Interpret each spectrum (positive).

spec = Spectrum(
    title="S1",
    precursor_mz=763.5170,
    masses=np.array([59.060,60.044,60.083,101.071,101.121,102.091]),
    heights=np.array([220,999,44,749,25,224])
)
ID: By mass alone: 101.071 C4H9N2O+, 60.044 C2H6NO+, 59.060 C2H7N2+. RT 523 s.

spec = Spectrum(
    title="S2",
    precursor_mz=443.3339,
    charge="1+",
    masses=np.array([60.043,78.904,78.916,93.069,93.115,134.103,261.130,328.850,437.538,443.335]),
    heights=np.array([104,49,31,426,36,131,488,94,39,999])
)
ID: Best ion formula, uncertain: C23H48NaO6+. This scan alone may not settle the call. Confidence 0.86. RT 477 s.
Peak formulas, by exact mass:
- m/z 93.069 C7H9+
- m/z 261.130 C10H22NaO6+
- m/z 443.335 precursor
Chance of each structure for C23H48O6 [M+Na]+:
- 22% 2-[2-[2-[2-(2-tridecoxyethoxy)ethoxy]ethoxy]ethoxy]ethanol, CCCCCCCCCCCCCOCCOCCOCCOCCOCCO
- 5% CCCCCCCCCC(CCC)OCCOCCOCCOCCOCCO
- 3% CC(C)CCCCCCCCCCOCCOCCOCCOCCOCCO
- 3% CCCCCCCCC(CCCC)OCCOCCOCCOCCOCCO
- 3% CCCCCCCC(CCCCC)OCCOCCOCCOCCOCCO
- 64% none of these

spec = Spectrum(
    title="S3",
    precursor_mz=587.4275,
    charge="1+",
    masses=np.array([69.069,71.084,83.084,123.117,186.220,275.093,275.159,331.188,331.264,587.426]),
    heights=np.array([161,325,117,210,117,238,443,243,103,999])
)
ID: By mass alone: 123.117 C9H15+, 83.084 C6H11+, 71.084 C5H11+, 69.069 C5H9+. RT 501 s.

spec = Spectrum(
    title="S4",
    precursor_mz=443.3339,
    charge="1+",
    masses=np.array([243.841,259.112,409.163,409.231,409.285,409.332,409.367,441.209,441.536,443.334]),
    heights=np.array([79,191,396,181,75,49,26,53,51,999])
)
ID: Best ion formula, uncertain: C23H48NaO6+. This scan alone may not settle the call. RT 507 s.

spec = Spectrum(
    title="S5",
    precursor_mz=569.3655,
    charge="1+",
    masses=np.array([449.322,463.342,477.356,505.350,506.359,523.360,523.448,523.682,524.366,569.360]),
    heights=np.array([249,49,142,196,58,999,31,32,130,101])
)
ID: Losses from the precursor: CH2O2 to 523.360, CH2O2 + H2O to 505.350. Formula candidates: C31H53O9+ (score 0.26, explains 73%); C29H54NaO9+ (score 0.21, explains 76%). RT 501 s.

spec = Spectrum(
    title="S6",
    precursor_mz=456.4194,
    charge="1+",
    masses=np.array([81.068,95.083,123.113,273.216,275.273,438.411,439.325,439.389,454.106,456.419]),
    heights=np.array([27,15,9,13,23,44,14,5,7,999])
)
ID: The ion is C31H54NO+. RT 506 s.

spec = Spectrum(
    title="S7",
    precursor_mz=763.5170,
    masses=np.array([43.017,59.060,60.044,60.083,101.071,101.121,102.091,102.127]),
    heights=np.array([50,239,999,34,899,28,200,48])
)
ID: By mass alone: 101.071 C4H9N2O+, 60.044 C2H6NO+, 59.060 C2H7N2+, 43.017 C2H3O+. RT 518 s.

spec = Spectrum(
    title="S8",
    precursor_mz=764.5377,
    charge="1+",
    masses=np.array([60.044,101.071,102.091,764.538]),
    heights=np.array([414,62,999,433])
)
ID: By mass alone: 101.071 C4H9N2O+, 60.044 C2H6NO+. RT 525 s.

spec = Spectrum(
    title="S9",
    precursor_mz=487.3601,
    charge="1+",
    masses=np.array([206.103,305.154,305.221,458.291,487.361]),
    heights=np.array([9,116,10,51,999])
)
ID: Best ion formula, uncertain: C25H52NaO7+. Confidence 0.53. RT 497 s.
Peak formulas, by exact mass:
- m/z 305.154 C12H26NaO7+
- m/z 487.361 precursor
Chance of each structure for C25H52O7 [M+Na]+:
- 48% CCCCCCCCCCCCCOCCOCCOCCOCCOCCOCCO
- 52% none of these

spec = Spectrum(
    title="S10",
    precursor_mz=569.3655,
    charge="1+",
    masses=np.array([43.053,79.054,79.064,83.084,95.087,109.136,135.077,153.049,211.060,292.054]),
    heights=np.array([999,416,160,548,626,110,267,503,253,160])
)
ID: By mass alone: 83.084 C6H11+, 79.054 C6H7+, 43.053 C3H7+. RT 504 s.

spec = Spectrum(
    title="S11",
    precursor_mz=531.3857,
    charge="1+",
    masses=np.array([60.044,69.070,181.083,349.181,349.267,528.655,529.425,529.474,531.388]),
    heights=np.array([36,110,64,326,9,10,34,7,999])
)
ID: Best ion formula, uncertain: C27H56NaO8+. Likely class: Organooxygen compounds. This ion alone may not settle the call. Confidence 0.68. RT 486 s.
Peak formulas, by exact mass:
- m/z 69.070 C5H9+
- m/z 349.181 C14H30NaO8+
- m/z 531.388 precursor

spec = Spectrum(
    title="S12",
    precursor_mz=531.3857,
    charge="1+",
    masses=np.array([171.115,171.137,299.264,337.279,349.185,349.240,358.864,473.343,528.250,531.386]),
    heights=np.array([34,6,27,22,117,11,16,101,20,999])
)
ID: C27H56NaO8+; most likely C27H56O8 as [M+Na]+. No structure assigned. Likely class: Organooxygen compounds. This ion alone may not settle the call. Confidence 0.88. RT 498 s.
Peak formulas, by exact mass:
- m/z 171.137 C10H19O2+
- m/z 349.185 C14H30NaO8+
- m/z 531.386 precursor

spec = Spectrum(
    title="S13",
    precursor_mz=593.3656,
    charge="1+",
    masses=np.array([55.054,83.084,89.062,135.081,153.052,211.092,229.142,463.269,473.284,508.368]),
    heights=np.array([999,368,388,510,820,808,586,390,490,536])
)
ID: By mass alone: 83.084 C6H11+, 55.054 C4H7+. RT 498 s.

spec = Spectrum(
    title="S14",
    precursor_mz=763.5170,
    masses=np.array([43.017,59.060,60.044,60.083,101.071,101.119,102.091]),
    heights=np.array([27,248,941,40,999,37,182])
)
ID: By mass alone: 101.071 C4H9N2O+, 60.044 C2H6NO+, 59.060 C2H7N2+. RT 521 s.

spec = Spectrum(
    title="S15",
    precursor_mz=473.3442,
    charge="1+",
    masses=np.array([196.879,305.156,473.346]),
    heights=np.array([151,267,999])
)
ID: C24H50NaO7+; most likely C24H50O7 as [M+Na]+. No structure assigned. This scan alone may not settle the call. Confidence 0.77. RT 493 s.
Peak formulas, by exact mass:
- m/z 305.156 C12H26NaO7+
- m/z 473.346 precursor
Chance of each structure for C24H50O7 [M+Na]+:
- 34% Hexaethylene glycol monododecyl ether, CCCCCCCCCCCCOCCOCCOCCOCCOCCOCCO
- 3% CC(C)CC(C)CC(CC(C)C)OCCOCCOCCOCCOCCOCCO
- 63% none of these

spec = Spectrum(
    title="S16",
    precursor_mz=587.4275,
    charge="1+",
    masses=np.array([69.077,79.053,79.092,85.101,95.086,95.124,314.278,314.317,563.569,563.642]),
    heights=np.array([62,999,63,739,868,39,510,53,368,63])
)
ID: By mass alone: 95.086 C7H11+, 85.101 C6H13+. RT 505 s.

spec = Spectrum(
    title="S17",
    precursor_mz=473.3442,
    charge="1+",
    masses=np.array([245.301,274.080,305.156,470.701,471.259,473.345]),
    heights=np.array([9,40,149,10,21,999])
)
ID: [M+Na]+ of C24H50O7; probably Hexaethylene glycol monododecyl ether, CCCCCCCCCCCCOCCOCCOCCOCCOCCOCCO or a near isomer. Likely class: Organooxygen compounds. Confidence 0.70. RT 476 s.
Peak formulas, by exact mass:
- m/z 305.156 C12H26NaO7+
- m/z 473.345 precursor
Chance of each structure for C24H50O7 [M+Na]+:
- 70% Hexaethylene glycol monododecyl ether, CCCCCCCCCCCCOCCOCCOCCOCCOCCOCCO
- 30% none of these

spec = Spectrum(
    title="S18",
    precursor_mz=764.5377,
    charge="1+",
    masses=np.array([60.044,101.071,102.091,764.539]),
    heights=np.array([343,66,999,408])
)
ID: By mass alone: 101.071 C4H9N2O+, 60.044 C2H6NO+. RT 520 s.

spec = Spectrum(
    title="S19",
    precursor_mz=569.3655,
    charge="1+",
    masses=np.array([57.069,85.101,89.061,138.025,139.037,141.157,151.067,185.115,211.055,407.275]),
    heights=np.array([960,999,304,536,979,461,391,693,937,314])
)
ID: By mass alone: 89.061 C4H9O2+, 85.101 C6H13+, 57.069 C4H9+. Often a marker: 89.061 (polyethylene glycol unit); isomers are possible. RT 501 s.

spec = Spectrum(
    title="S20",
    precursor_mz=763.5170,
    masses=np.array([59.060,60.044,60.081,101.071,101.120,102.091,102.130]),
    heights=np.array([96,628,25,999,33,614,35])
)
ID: By mass alone: 101.071 C4H9N2O+, 60.044 C2H6NO+, 59.060 C2H7N2+. RT 521 s.

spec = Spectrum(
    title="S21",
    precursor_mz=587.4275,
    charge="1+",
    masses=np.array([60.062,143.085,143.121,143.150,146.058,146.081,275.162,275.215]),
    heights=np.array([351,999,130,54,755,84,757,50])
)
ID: By mass alone: 146.081 C6H12NO3+, 143.085 C11H11+. RT 491 s.

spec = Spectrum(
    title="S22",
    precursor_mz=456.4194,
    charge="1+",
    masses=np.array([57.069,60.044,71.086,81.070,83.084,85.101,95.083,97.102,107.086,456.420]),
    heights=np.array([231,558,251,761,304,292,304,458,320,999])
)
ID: C31H54NO+; most likely C31H53NO as [M+H]+. No structure assigned. Confidence 0.81. RT 507 s.
Peak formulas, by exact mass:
- m/z 57.069 C4H9+
- m/z 60.044 C2H6NO+
- m/z 71.086 C5H11+
- m/z 81.070 C6H9+
- m/z 83.084 C6H11+
- m/z 85.101 C6H13+
- m/z 97.102 C7H13+
- m/z 107.086 C8H11+
- m/z 456.420 precursor
Chance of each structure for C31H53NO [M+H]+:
- 18% CCC(CCC(C)C1CCC2C3CC=C4CC(NC(C)=O)CCC4(C)C3CCC12C)C(C)C (in silico)
- 82% none of these

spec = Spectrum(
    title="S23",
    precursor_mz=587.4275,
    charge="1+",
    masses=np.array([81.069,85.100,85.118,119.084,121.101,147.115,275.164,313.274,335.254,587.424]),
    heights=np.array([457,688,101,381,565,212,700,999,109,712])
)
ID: By mass alone: 121.101 C9H13+, 85.100 C6H13+, 81.069 C6H9+. Formula candidates: C34H60NaO6+ (score 0.10, explains 65%). RT 498 s.

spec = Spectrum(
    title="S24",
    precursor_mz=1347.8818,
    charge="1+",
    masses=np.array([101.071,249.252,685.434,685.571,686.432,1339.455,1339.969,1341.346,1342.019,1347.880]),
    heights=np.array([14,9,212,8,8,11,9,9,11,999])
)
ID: Best ion formula, uncertain: C84H126NaO8P2+. This ion alone may not settle the call. RT 522 s.

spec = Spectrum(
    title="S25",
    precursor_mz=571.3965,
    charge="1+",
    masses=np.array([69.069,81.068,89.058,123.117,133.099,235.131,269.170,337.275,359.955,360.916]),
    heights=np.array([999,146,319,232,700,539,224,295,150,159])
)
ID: By mass alone: 123.117 C9H15+, 69.069 C5H9+. RT 500 s.

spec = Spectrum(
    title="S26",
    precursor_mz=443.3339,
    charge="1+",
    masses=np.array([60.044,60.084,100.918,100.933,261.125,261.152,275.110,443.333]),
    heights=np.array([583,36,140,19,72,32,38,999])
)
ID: Best ion formula, uncertain: C23H48NaO6+. This scan alone may not settle the call. RT 487 s.

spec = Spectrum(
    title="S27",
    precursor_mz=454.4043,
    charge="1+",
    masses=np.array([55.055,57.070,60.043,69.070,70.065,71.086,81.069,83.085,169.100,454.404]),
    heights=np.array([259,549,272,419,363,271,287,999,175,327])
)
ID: Best ion formula, uncertain: C31H52NO+. Confidence 0.84. RT 481 s.
Peak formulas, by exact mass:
- m/z 55.055 C4H7+
- m/z 57.070 C4H9+
- m/z 69.070 C5H9+
- m/z 70.065 C4H8N+
- m/z 71.086 C5H11+
- m/z 81.069 C6H9+
- m/z 83.085 C6H11+
- m/z 169.100 C13H13+
- m/z 454.404 precursor

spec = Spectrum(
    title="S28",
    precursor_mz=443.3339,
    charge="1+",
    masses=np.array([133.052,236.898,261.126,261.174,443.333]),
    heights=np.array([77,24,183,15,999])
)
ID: Best ion formula, uncertain: C23H48NaO6+. This scan alone may not settle the call. RT 503 s.

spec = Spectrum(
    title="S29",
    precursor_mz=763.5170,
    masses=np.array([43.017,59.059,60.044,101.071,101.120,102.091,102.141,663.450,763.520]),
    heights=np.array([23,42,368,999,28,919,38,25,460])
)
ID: By mass alone: 101.071 C4H9N2O+, 60.044 C2H6NO+. RT 520 s.

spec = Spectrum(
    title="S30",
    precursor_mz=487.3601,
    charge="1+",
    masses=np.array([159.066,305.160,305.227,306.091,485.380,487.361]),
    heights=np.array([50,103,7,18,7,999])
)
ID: Best ion formula, uncertain: C25H52NaO7+. This scan alone may not settle the call. RT 479 s.

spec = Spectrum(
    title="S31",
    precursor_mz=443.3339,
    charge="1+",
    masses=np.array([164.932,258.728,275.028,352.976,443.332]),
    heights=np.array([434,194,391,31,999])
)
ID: Best ion formula, uncertain: C23H48NaO6+. This scan alone may not settle the call. Some main peaks are unassigned, so the spectrum may be mixed. RT 485 s.

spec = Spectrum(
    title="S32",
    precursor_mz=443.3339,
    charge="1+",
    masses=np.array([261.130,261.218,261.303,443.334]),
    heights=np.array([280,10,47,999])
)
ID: Best ion formula, uncertain: C23H48NaO6+. Likely class: Organooxygen compounds. Confidence 0.71. RT 509 s.
Peak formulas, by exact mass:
- m/z 261.130 C10H22NaO6+
- m/z 443.334 precursor
Chance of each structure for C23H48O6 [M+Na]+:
- 37% 2-[2-[2-[2-(2-tridecoxyethoxy)ethoxy]ethoxy]ethoxy]ethanol, CCCCCCCCCCCCCOCCOCCOCCOCCOCCO
- 3% CC(C)CCCCCCCCCCOCCOCCOCCOCCOCCO
- 60% none of these

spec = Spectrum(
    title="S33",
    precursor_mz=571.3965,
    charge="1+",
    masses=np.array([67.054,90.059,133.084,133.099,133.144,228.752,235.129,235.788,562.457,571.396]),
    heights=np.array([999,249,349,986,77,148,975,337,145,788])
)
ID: By mass alone: 133.144 C5H17N4+, 67.054 C5H7+. Formula candidates: C33H56NaO6+ (score 0.09, explains 60%). RT 493 s.

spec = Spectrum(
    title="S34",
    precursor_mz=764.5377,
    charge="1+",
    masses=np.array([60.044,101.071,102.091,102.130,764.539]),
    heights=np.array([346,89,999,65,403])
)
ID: By mass alone: 101.071 C4H9N2O+, 60.044 C2H6NO+. RT 519 s.

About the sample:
Organism: Thapsia garganica
Preparation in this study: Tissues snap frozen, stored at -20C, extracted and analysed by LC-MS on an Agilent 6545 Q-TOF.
Study: Thapsia Chemical Defense
Tags: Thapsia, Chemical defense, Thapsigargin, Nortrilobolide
